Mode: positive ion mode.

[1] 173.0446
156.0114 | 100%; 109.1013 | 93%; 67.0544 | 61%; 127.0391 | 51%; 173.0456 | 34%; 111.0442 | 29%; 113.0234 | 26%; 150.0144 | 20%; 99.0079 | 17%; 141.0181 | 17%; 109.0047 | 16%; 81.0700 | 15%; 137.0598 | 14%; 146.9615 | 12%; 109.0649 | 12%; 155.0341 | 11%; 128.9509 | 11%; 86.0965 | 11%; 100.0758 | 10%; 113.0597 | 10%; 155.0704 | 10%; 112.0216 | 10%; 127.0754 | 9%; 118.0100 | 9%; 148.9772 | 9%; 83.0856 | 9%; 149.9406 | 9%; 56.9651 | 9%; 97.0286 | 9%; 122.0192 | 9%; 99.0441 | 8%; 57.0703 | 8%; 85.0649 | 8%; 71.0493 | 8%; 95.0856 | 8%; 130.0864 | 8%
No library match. Formula: undetermined. Mass differences fit H2O to 155.0341, CH4O to 141.0181, CH2O2 to 127.0391, C2H4O2 to 113.0234. Fragments with one fitting formula: 155.0341 C7H7O4+, 141.0181 C6H5O4+, 127.0391 C6H7O3+, 113.0597 C6H9O2+, 113.0234 C5H5O3+, 111.0442 C6H7O2+, 99.0441 C5H7O2+, 99.0079 C4H3O3+, 97.0286 C5H5O2+, 85.0649 C5H9O+, 71.0493 C4H7O+, 67.0544 C5H7+. Elutes at 33 s.

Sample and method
Organism: Alternaria
Mass spectrometer: Q Exactive
Preparation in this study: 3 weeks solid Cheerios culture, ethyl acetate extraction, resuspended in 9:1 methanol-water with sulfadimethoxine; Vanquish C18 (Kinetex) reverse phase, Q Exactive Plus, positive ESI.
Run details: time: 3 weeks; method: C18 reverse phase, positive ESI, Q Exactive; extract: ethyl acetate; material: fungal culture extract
Title: Chemical and Genetic Fungal Diversity
